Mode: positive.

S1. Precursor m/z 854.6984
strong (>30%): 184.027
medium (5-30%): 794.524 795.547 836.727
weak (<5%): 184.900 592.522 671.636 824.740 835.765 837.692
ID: Best ion formula, uncertain: C50H97NO7P+. This scan alone may not settle the call. (p = 0.71). Retention time: 1446 s.
Annotated peaks: m/z 184.027 C8H9O3P+•

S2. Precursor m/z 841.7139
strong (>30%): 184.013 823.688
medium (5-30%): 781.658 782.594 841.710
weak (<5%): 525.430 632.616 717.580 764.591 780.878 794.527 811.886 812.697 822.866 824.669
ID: Likely the lipid SM 44:2;O2 (C49H97N2O6P, [M+H]+). This scan alone may not settle the call. (p = 0.76). Retention time: 1447 s.
Annotated peaks: m/z 841.710 C49H98N2O6P+ (precursor) | m/z 781.658 C46H90N2O5P+ (loss of C3H8O)

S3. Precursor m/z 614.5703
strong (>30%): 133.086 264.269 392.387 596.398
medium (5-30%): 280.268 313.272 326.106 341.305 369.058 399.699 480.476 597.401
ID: Best ion formula, uncertain: C37H76NO5+. This scan alone may not settle the call. Retention time: 1448 s.

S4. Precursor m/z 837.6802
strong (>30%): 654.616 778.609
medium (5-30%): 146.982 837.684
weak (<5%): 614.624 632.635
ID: Likely the lipid SM 42:1;O2 (C47H95N2O6P, [M+Na]+). (p = 0.83). Retention time: 1460 s.
Annotated peaks: m/z 837.684 C47H95N2NaO6P+ (precursor) | m/z 778.609 C44H86NNaO6P+ (loss of C3H9N) | m/z 654.616 C42H81NNaO2+ | m/z 146.982 C2H5NaO4P+

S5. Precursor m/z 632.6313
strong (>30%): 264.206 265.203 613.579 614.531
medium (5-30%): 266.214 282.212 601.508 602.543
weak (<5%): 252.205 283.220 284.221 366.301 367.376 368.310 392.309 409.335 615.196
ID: The ion is C42H82NO2+. This scan alone may not settle the call. Much of the strong signal is not assigned to this ion. Retention time: 1463 s.

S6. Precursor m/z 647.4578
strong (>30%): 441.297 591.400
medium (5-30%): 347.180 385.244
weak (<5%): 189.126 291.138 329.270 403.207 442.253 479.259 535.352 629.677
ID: The ion is C42H64O3P+. This scan alone may not settle the call. Retention time: 1470 s.

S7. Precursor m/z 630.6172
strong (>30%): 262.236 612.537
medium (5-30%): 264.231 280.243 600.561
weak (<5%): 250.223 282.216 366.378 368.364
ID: Best ion formula, uncertain: C42H80NO2+. This scan alone may not settle the call. Much of the strong signal is not assigned to this ion. Retention time: 1471 s.

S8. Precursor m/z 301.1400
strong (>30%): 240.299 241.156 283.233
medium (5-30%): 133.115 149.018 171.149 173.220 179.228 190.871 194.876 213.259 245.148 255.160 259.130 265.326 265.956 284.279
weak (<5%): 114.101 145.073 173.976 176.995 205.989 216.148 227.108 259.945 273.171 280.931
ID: Best ion formula, uncertain: C16H22NaO4+. This scan alone may not settle the call. Retention time: 1479 s.

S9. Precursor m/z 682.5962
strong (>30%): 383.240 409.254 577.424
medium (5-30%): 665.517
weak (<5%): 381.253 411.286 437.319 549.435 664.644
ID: The ion is C41H80NO6+. This scan alone may not settle the call. Much of the strong signal is not assigned to this ion. Retention time: 1480 s.

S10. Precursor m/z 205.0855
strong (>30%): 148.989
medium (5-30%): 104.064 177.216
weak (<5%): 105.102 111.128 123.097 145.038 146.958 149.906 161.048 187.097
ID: Best ion formula, uncertain: C12H13O3+. This scan alone may not settle the call. Much of the strong signal is not assigned to this ion. Retention time: 1482 s.

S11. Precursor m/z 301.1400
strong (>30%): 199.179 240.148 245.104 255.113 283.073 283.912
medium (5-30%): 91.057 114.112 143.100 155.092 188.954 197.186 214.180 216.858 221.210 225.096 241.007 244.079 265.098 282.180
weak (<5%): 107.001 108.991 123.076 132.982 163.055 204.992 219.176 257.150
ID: Best ion formula, uncertain: C16H22NaO4+. This scan alone may not settle the call. Retention time: 1487 s.

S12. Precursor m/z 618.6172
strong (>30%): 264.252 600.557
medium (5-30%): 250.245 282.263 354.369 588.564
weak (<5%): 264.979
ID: The ion is C41H80NO2+. This scan alone may not settle the call. Much of the strong signal is not assigned to this ion. Retention time: 1490 s.

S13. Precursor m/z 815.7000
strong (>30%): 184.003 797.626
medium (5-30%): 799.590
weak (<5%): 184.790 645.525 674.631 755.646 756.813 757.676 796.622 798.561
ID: Best ion formula, uncertain: C47H96N2O6P+. This scan alone may not settle the call. Retention time: 1494 s.

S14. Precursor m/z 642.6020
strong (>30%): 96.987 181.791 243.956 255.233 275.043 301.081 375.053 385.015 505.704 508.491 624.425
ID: Best ion formula, uncertain: C39H80NO5+. Retention time: 1498 s.

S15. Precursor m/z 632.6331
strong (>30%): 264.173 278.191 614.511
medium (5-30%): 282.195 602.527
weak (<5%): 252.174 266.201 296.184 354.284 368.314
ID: Best ion formula, uncertain: C42H82NO2+. This scan alone may not settle the call. Much of the strong signal is not assigned to this ion. Retention time: 1505 s.

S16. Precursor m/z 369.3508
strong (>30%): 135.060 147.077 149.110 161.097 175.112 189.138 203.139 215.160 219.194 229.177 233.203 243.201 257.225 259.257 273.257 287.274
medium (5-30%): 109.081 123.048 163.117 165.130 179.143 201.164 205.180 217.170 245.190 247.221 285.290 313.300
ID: The ion is C27H45+. This scan alone may not settle the call. Much of the strong signal is not assigned to this ion. Retention time: 1507 s.

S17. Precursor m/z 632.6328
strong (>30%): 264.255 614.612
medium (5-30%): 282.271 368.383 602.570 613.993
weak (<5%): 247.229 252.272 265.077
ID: The ion is C42H82NO2+. This scan alone may not settle the call. Much of the strong signal is not assigned to this ion. Retention time: 1513 s.

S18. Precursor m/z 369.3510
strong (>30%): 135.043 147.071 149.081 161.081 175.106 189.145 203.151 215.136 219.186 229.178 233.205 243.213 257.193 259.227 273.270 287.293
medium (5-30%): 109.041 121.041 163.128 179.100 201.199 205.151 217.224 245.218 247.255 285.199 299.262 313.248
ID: The ion is C27H45+. This scan alone may not settle the call. Much of the strong signal is not assigned to this ion. Retention time: 1518 s.

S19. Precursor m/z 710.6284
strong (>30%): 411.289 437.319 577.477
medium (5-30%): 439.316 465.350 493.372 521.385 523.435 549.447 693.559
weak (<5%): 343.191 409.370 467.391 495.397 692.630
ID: The ion is C43H84NO6+. This scan alone may not settle the call. Much of the strong signal is not assigned to this ion. Retention time: 1519 s.

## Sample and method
Instrument: LTQ Velos ETD
Method: LC-MS/MS lipidomics positive mode
Run type: pooled QC
Study: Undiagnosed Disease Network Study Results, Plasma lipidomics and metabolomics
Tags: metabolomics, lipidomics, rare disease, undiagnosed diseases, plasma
